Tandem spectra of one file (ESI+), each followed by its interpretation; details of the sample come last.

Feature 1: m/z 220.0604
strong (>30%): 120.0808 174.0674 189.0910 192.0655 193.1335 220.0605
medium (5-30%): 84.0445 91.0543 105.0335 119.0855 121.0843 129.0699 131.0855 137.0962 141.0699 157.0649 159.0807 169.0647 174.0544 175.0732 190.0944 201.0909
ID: C11H10NO4+; most likely C11H9NO4 as [M+H]+. No structure assigned. RT 1.9 min.

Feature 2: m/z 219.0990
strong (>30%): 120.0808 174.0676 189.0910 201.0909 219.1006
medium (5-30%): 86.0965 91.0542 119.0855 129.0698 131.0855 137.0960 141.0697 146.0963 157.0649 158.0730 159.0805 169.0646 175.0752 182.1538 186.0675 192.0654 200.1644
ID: Fragments with one fitting formula: 146.0963 C10H12N+, 119.0855 C9H11+, 91.0542 C7H7+, 86.0965 C5H12N+. No confident formula. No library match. RT 1.9 min.

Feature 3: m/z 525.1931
strong (>30%): 216.0882 [C10H10N5O+] 300.1084 393.1518 [C16H21N6O6+]
medium (5-30%): 204.0880 [C9H10N5O+] 230.1037 240.0878 268.0829 272.1136 361.1255 375.1410
weak (<5%): 57.0340 [C3H5O+] 85.0284 [C4H5O2+] 246.0986 301.1112 333.1302
ID: [M+H]+ of C21H28N6O10; best candidate, uncertain: COC(=O)NC(C(=O)OC)C(O)Cc1c(C)nc2n(C)c3c(ncn3C3OC(CO)C(O)C3O)c(=O)n12. Class: Purine nucleosides. Confidence 0.59. RT 1.9 min.
Chance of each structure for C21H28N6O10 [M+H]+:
  COC(=O)NC(C(=O)OC)C(O)Cc1c(C)nc2n(C)c3c(ncn3C3OC(CO)C(O)C3O)c(=O)n12, p=0.59
  other, p=0.41

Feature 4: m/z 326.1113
strong (>30%): 115.0502 [C4H7N2O2+] 136.0758 [C8H10NO+] 155.1180 183.1129 [C9H15N2O2+] 326.1112 [C15H17N3NaO4+ precursor]
medium (5-30%): 60.0813 [C3H10N+] 70.0655 [C4H8N+] 85.0285 [C4H5O2+] 116.0706 [C5H10NO2+] 120.0808 [C8H10N+] 123.0529 [C4H8N2NaO+] 138.0913 [C8H12NO+] 151.0479 [C5H8N2NaO2+] 152.0320 [C5H7NNaO3+] 169.0582 [C5H10N2NaO3+] 181.0172 198.0526 [C10H9NNaO2+] 199.0277 262.9894 280.9998 281.0884 [C14H14N2NaO3+ (CH3NO lost)] 309.0839 [C15H14N2NaO4+ (NH3 lost)]
ID: Tentative composition C15H17N3NaO4+. Confidence 0.56. RT 2.0 min.
Chance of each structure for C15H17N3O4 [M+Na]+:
  indol-3-ylacetylglutamine, NC(=O)CCC(NC(=O)Cc1c[nH]c2ccccc12)C(=O)O, p=0.35
  other, p=0.65

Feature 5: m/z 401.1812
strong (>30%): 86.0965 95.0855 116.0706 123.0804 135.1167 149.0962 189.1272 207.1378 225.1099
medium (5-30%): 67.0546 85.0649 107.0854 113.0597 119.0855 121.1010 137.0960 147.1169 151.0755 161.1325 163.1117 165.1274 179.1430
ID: Fragments with one fitting formula: 161.1325 C12H17+, 147.1169 C11H15+, 135.1167 C10H15+, 121.1010 C9H13+, 119.0855 C9H11+, 116.0706 C5H10NO2+, 107.0854 C8H11+, 95.0855 C7H11+, 86.0965 C5H12N+, 85.0649 C5H9O+, 67.0546 C5H7+. Often a marker: 86.0965 (leucine or isoleucine immonium); isomers are possible. Ranked ion formulas (unconfirmed): C20H25N4O5+ (score 0.26, explains 100%). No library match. RT 2.0 min.

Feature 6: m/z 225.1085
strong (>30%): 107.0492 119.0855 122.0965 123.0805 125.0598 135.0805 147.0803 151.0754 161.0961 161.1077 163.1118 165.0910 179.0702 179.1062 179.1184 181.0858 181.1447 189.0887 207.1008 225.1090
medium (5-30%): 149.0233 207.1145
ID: Mass differences fit 2 H2O to 189.0887. No confident formula. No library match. RT 2.0 min.

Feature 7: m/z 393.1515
strong (>30%): 216.0882 [C10H10N5O+] 240.0880 300.1085 [C14H14N5O3+ (C2H7NO3 lost)]
medium (5-30%): 149.0744 199.0965 [C10H15O4+] 204.0881 [C9H10N5O+] 217.0927 230.1037 [C11H12N5O+] 246.0984 268.0827 361.1256 [C15H17N6O5+ (CH4O lost)] 393.1517 [C16H21N6O6+ precursor]
weak (<5%): 258.0982 272.1139 301.1115 333.1305 [C14H17N6O4+ (C2H4O2 lost)] 375.1419 [C16H19N6O5+ (H2O lost)]
ID: [M+H]+ of C16H20N6O6; best candidate, uncertain: COC(=O)NC(C(=O)OC)C(O)Cc1c(C)nc2n(C)c3nc[nH]c3c(=O)n12. Class: Carboxylic acids and derivatives. Confidence 0.66. RT 2.0 min.
Chance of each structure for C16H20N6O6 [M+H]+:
  COC(=O)NC(C(=O)OC)C(O)Cc1c(C)nc2n(C)c3nc[nH]c3c(=O)n12, p=0.66
  COC(=O)NC(CC(O)c1c(C)nc2n(C)c3nc[nH]c3c(=O)n12)C(=O)OC (in silico), p=0.03
  other, p=0.31

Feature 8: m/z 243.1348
strong (>30%): 129.0658 [C5H9N2O2+] 130.0499 [C5H8NO3+] 147.0764 [C5H11N2O3+ (C6H8O lost)]
medium (5-30%): 71.0858 [C5H11+] 83.0605 [C4H7N2+] 84.0445 [C4H6NO+] 99.0804 [C6H11O+] 101.0709 [C4H9N2O+] 116.1070 [C6H14NO+] 192.1382 198.1487 210.1488 228.1594
ID: C11H19N2O4+; most likely C11H18N2O4 as [M+H]+. No structure assigned. Class: Carboxylic acids and derivatives. Confidence 0.86. RT 2.0 min.

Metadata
Species: Homo sapiens
MS platform: Q Exactive
Method: C18 positive ESI, Q Exactive
Clinical group: healthy
Extract: methanol
Material: urine
Title: Amerindians UrbanizationGradient
